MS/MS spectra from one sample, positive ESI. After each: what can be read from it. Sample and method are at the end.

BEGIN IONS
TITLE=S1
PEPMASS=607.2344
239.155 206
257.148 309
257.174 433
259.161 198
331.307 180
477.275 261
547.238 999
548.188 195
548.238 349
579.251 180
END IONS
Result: Tentative composition C28H40NaO13+. This scan alone may not settle the call. RT 19.7 min.
Peak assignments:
  257.148 = C15H22NaO2+

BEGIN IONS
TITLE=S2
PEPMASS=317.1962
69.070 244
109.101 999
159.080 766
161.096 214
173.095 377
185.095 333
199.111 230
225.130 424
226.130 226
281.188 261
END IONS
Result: Likely calcium adduct ion: CaC13H31N3O3+. RT 13.8 min.

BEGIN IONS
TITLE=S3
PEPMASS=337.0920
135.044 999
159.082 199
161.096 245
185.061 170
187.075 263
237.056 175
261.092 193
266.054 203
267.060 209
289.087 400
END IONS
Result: Likely calcium adduct ion: CaC15H21O6+. RT 13.5 min.

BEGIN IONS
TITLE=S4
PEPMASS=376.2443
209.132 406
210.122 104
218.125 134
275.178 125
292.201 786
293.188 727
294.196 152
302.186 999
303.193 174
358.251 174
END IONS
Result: Tentative composition C22H34NO4+. This scan alone may not settle the call. RT 12.8 min.
Peak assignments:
  275.178 = C21H23+ loss of CH11NO4
  293.188 = C21H25O+ loss of CH9NO3
  303.193 = C19H27O3+ loss of C3H7NO

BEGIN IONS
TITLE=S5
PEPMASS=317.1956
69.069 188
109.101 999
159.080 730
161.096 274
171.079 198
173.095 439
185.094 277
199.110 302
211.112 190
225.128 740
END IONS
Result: Likely calcium adduct ion: CaC13H31N3O3+. RT 14.1 min.

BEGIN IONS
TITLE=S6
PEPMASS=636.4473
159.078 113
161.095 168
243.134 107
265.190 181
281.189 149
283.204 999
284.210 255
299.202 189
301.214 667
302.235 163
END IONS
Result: Tentative composition C36H62NO8+. RT 18.3 min.
Peak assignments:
  161.095 = C11H13O+
  281.189 = C20H25O+
  283.204 = C20H27O+
  299.202 = C20H27O2+
  301.214 = C20H29O2+
  302.235 = C16H32NO4+

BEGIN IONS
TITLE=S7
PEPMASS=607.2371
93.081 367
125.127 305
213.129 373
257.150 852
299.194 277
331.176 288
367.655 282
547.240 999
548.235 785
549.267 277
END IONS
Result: Tentative composition C28H40NaO13+. This scan alone may not settle the call. RT 19.7 min.
Peak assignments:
  213.129 = C15H17O+
  257.150 = C15H22NaO2+

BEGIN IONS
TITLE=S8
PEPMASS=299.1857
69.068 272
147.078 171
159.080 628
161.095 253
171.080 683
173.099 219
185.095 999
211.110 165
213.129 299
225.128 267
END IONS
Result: Likely calcium adduct ion: CaC15H31O3+. RT 14.6 min.

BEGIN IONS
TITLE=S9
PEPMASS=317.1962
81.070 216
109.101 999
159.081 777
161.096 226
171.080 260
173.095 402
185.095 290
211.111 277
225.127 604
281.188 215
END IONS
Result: Likely calcium adduct ion: CaC13H31N3O3+. RT 13.8 min.

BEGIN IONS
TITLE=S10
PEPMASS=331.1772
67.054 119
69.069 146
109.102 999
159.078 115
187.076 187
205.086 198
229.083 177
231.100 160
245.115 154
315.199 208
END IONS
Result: Likely metal adduct ion. RT 15.6 min.

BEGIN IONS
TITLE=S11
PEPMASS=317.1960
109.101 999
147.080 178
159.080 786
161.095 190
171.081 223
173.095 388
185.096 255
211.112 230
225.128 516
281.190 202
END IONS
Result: Likely calcium adduct ion: CaC13H31N3O3+. RT 13.8 min.

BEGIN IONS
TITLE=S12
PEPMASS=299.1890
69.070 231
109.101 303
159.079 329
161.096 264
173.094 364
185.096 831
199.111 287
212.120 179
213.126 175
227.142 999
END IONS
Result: Likely calcium adduct ion: CaC15H31O3+. RT 16.6 min.

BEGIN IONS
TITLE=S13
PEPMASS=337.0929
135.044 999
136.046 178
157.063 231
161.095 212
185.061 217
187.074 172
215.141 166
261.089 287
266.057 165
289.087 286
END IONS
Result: Likely calcium adduct ion: CaC15H21O6+. RT 13.5 min.

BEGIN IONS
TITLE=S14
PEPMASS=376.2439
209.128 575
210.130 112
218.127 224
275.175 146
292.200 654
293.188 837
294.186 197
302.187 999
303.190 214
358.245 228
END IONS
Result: Tentative composition C22H34NO4+. This scan alone may not settle the call. RT 12.8 min.
Peak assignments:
  293.188 = C21H25O+ loss of CH9NO3
  294.186 = C20H24NO+ loss of C2H10O3

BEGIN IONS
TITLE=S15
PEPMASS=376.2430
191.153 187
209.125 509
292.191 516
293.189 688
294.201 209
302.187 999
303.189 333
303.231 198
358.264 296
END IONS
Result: Tentative composition C22H34NO4+. This scan alone may not settle the call. RT 12.8 min.
Peak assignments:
  292.191 = C17H26NO3+ loss of C5H8O
  293.189 = C21H25O+ loss of CH9NO3
  303.231 = C20H31O2+ loss of C2H3NO2

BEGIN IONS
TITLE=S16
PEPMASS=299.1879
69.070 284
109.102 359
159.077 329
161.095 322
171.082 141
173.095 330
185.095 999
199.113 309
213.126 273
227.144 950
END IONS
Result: Likely calcium adduct ion: CaC15H31O3+. RT 16.7 min.

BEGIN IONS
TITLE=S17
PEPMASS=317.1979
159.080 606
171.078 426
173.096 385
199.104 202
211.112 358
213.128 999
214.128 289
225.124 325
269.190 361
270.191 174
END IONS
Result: Likely calcium adduct ion: CaC14H30N4Na+. RT 10.3 min.

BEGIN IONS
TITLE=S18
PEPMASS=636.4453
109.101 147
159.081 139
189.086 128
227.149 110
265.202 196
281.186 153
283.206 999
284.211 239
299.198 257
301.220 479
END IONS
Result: Tentative composition C36H62NO8+. RT 18.3 min.
Peak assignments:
  109.101 = C8H13+
  265.202 = C13H29O5+
  281.186 = C20H25O+
  283.206 = C20H27O+
  299.198 = C20H27O2+

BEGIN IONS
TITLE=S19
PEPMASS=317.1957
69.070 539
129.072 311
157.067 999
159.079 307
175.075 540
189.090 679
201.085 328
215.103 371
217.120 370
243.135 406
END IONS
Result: Likely calcium adduct ion: CaC11H32N3O3Na+. RT 12.6 min.

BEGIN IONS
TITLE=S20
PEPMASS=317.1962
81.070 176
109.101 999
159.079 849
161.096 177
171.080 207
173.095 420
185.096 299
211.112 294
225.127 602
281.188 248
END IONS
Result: Likely calcium adduct ion: CaC13H31N3O3+. RT 13.8 min.

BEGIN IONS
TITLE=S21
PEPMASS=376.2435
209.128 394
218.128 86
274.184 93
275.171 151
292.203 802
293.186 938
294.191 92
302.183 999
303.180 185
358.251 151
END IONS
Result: Tentative composition C22H34NO4+. This scan alone may not settle the call. RT 12.8 min.

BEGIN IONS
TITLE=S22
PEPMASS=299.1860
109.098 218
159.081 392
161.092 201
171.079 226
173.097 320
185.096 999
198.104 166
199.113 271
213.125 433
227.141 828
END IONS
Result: Ion formula C16H27O5+; adduct and structure open. This scan alone may not settle the call. RT 11.7 min.
Peak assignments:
  185.096 = C13H13O+ loss of C3H14O4
  199.113 = C14H15O+ loss of C2H12O4
  213.125 = C15H17O+ loss of CH10O4
  227.141 = C16H19O+ loss of H8O4

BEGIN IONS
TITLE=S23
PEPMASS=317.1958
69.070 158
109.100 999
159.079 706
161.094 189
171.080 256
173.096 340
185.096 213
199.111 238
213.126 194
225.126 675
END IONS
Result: Likely calcium adduct ion: CaC13H31N3O3+. RT 14.1 min.

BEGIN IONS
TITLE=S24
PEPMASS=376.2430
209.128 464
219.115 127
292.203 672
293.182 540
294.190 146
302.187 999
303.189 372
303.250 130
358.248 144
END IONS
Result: Tentative composition C22H34NO4+. This scan alone may not settle the call. RT 12.8 min.

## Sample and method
Organism or sample type: Eremophila phyllopoda
Mass spectrometer: micrOTOF-Q II
Setting: eremean
Phylogenetic clade: h11
Material: leaf extract
Data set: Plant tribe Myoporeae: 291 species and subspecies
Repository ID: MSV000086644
